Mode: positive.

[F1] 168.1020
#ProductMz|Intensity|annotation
55.0550|0.140|C4H7+
69.0342|0.112|C4H5O+ loss of C5H9NO
72.0814|0.196|C4H10N+ loss of C5H4O2
84.0813|0.050|C5H10N+ loss of C4H4O2
86.0605|0.060|C4H8NO+ loss of C5H6O
98.0605|0.090|C5H8NO+ loss of C4H6O
108.0447|0.050|C6H6NO+ loss of C3H8O
114.0553|0.861|C5H8NO2+ loss of C4H6
116.9664|0.053|
126.0556|0.057|C6H8NO2+ loss of C3H6
139.9820|0.047|
140.1073|0.068|C8H14NO+ loss of CO
144.0657|0.036|
150.0550|1.000|
168.1020|0.448|C9H14NO2+ (precursor)
Which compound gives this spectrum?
Composition C9H14NO2+; not identified further. (p = 0.99). RT 146 s.
Candidates for C9H15NO3 [M+H-H2O]+, with the chance of each: 1-(2-hydroxybutyl)-3-methylpyrrolidine-2,5-dione, CCC(O)CN1C(=O)CC(C)C1=O: 0.13 | CC1CC(=O)N(C(C)(C)CO)C1=O: 0.03 | not listed: 0.84

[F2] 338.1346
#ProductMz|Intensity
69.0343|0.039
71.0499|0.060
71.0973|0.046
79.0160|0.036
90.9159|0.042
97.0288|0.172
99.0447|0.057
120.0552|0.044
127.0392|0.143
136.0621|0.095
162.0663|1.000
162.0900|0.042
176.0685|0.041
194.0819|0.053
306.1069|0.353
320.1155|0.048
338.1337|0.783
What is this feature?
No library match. No confident formula. Small ions: 162.0663 C8H8N3O+, 136.0621 C5H6N5+, 127.0392 C6H7O3+, 99.0447 C5H7O2+, 97.0288 C5H5O2+. RT 23 s.

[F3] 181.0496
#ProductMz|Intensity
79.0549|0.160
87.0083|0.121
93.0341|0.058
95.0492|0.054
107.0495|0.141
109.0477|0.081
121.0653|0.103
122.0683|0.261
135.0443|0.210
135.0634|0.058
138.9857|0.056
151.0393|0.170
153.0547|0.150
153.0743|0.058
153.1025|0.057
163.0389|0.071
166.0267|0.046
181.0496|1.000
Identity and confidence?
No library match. No confident formula. Losses from the precursor: CO to 153.0547, CH2O to 151.0393, CH2O2 to 135.0443, C2H2O3 to 107.0495. Small ions: 153.0547 C8H9O3+, 121.0653 C8H9O+, 107.0495 C7H7O+, 95.0492 C6H7O+, 93.0341 C6H5O+, 87.0083 C3H3O3+, 79.0549 C6H7+. RT 45 s.

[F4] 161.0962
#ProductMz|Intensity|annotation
57.0403|0.019|
78.9501|0.027|
91.0544|0.027|C7H7+ loss of C4H6O
105.0342|0.023|C7H5O+ loss of C4H8
105.0701|0.142|C8H9+ loss of C3H4O
114.9715|0.024|
115.0549|0.020|C9H7+ loss of C2H6O
117.0699|0.021|C9H9+ loss of C2H4O
119.0854|0.037|C9H11+ loss of C2H2O
128.0623|0.072|C10H8+•
133.0113|0.022|
133.0650|0.232|C9H9O+ loss of C2H4
133.1012|0.084|C10H13+ loss of CO
137.9871|0.086|
143.0858|0.156|C11H11+ loss of H2O
146.0727|0.032|C10H10O+•
159.0812|0.020|
161.0961|1.000|C11H13O+ (precursor)
What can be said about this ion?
Composition C11H13O+; not identified further. This scan alone may not settle the call. (p = 0.98). RT 165 s.

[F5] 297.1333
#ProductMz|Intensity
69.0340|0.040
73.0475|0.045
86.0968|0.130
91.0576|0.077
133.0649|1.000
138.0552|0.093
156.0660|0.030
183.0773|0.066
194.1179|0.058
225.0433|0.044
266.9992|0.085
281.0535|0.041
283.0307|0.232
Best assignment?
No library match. No confident formula. Small ions: 138.0552 C7H8NO2+, 133.0649 C9H9O+, 86.0968 C5H12N+. RT 194 s.

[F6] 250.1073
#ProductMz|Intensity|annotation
71.9362|0.053|
84.0449|0.119|C4H6NO+
91.0542|0.095|C7H7+
152.0703|0.361|C8H10NO2+ loss of C5H6O2
153.0785|0.845|C8H11NO2+•
163.1409|0.052|
166.8350|0.056|
176.1067|0.074|C11H14NO+ loss of C2H2O3
204.1020|0.480|C12H14NO2+ loss of CH2O2
232.0966|1.000|C13H14NO3+ loss of H2O
241.1133|0.061|
250.1067|0.263|C13H16NO4+ (precursor)
Identity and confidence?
Likely formula C13H15NO4 ([M+H]+, ion C13H16NO4+). (p = 0.75). RT 40 s.

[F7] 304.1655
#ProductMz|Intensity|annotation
70.0656|0.400|C4H8N+
71.0087|0.050|
77.0816|0.049|
84.0811|0.157|C5H10N+
120.0805|0.057|C8H10N+
125.0707|0.144|C6H9N2O+
134.0963|0.427|C9H12N+
168.0799|0.061|
200.0721|0.115|C12H10NO2+
209.1285|0.794|C11H17N2O2+ loss of C5H5NO
214.0864|0.121|C13H12NO2+ loss of C3H10N2O
220.8131|0.309|
223.8555|0.049|
258.1121|0.074|
276.1708|1.000|C15H22N3O2+ loss of CO
286.1072|0.085|
What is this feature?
Likely formula C16H21N3O3 ([M+H]+, ion C16H22N3O3+). Class: Carboxylic acids and derivatives. (p = 0.89). RT 161 s.

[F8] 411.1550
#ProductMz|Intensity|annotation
58.9449|0.036|
60.9303|0.037|
83.0497|0.040|C5H7O+
111.0439|0.077|C6H7O2+
132.1392|0.038|
185.0717|0.056|C11H9N2O+
193.0566|0.035|
211.0862|0.294|C13H11N2O+
213.0663|0.040|
221.8576|0.122|
239.0816|0.328|C14H11N2O2+
247.0864|0.057|C16H11N2O+
265.0999|0.042|
283.1078|1.000|C16H15N2O3+
411.1518|0.052|C22H23N2O6+ (precursor)
What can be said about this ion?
Ion formula probably C22H23N2O6+. (p = 0.54). RT 132 s.

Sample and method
Organisms in the study include: Botrytis cinerea, Bacillus subtilis
Acquired on: Q Exactive HF
Study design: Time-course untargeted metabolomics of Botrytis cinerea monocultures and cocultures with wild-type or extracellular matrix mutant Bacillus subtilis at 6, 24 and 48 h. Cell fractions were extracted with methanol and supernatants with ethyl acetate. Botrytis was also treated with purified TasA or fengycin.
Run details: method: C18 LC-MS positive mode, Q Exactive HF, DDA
Dataset: Botrytis-Bacillus - Interaction
